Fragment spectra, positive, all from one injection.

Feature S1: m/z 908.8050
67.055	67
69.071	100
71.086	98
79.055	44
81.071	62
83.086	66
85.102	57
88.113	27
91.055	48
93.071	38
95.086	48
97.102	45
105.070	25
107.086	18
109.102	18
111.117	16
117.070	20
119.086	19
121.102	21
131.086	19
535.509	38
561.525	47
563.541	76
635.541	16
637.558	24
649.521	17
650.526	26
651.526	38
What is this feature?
Ion formula probably C59H106NO5+. RT 647 s. Collision energy 40.
Peak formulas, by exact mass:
  67.055 C5H7+
  69.071 C5H9+
  71.086 C5H11+
  79.055 C6H7+
  81.071 C6H9+
  83.086 C6H11+
  85.102 C6H13+
  91.055 C7H7+
  93.071 C7H9+
  95.086 C7H11+
  97.102 C7H13+
  105.070 C8H9+
  107.086 C8H11+
  109.102 C8H13+
  111.117 C8H15+
  117.070 C9H9+
  119.086 C9H11+
  121.102 C9H13+
  131.086 C10H11+
  637.558 C43H73O3+
  651.526 C42H69NO4+•

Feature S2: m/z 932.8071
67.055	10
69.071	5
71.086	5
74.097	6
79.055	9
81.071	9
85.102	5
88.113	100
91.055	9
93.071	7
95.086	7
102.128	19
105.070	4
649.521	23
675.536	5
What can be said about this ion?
Ion formula probably C61H106NO5+. The spectrum may be mixed. RT 647 s. Collision energy 40.
Peak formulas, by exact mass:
  67.055 C5H7+
  69.071 C5H9+
  71.086 C5H11+
  79.055 C6H7+
  81.071 C6H9+
  85.102 C6H13+
  91.055 C7H7+
  93.071 C7H9+
  95.086 C7H11+
  105.070 C8H9+

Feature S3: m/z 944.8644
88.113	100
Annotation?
Ion formula probably C60H114NO6+. RT 644 s. Collision energy 40.

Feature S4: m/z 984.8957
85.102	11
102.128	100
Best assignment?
Ion formula probably C63H118NO6+. RT 645 s. Collision energy 40.
Peak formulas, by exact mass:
  85.102 C6H13+

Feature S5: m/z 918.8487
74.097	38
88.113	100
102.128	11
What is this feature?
Ion formula probably C58H112NO6+. RT 646 s. Collision energy 40.

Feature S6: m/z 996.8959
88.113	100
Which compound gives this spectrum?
Ion formula probably C64H118NO6+. RT 644 s. Collision energy 40.

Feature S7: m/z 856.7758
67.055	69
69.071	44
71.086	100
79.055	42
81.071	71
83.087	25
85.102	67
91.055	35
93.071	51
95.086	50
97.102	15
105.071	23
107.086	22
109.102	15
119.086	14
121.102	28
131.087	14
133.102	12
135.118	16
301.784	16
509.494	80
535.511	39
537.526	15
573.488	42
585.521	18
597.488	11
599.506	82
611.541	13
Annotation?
Ion C55H102NO5+, likely [M+NH4]+ of C55H98O5; structure open. This scan alone may not settle the call. RT 644 s. Collision energy 40.
Peak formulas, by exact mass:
  67.055 C5H7+
  69.071 C5H9+
  71.086 C5H11+
  79.055 C6H7+
  81.071 C6H9+
  83.087 C6H11+
  85.102 C6H13+
  91.055 C7H7+
  93.071 C7H9+
  95.086 C7H11+
  97.102 C7H13+
  105.071 C8H9+
  107.086 C8H11+
  109.102 C8H13+
  119.086 C9H11+
  121.102 C9H13+
  131.087 C10H11+
  133.102 C10H13+
  135.118 C10H15+
  509.494 C33H65O3+
  535.511 C35H67O3+
  599.506 C39H67O4+

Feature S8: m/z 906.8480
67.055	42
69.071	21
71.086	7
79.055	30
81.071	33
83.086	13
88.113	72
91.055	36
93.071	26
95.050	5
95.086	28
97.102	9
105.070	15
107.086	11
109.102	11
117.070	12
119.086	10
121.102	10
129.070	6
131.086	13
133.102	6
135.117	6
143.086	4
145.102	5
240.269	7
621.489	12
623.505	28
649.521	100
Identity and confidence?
Ion formula probably C57H112NO6+. This scan alone may not settle the call. The spectrum may be mixed. RT 645 s. Collision energy 40.
Peak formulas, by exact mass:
  67.055 C5H7+
  69.071 C5H9+
  71.086 C5H11+
  79.055 C6H7+
  81.071 C6H9+
  83.086 C6H11+
  91.055 C7H7+
  93.071 C7H9+
  95.050 C6H7O+
  95.086 C7H11+
  97.102 C7H13+
  105.070 C8H9+
  107.086 C8H11+
  109.102 C8H13+
  117.070 C9H9+
  119.086 C9H11+
  121.102 C9H13+
  129.070 C10H9+
  131.086 C10H11+
  133.102 C10H13+
  135.117 C10H15+
  143.086 C11H11+
  145.102 C11H13+

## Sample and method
Species: Homo sapiens; Rickettsia parkeri
Mass spectrometer: Thermo Q Exactive HF hybrid Orbitrap
Time: 4 days
Treatment: Rickettsia parkeri infection
Material: A549 cells
Strain: A549
Data set: Evolutionary genomics identifies host-directed therapeutics to treat intracellular bacterial infections
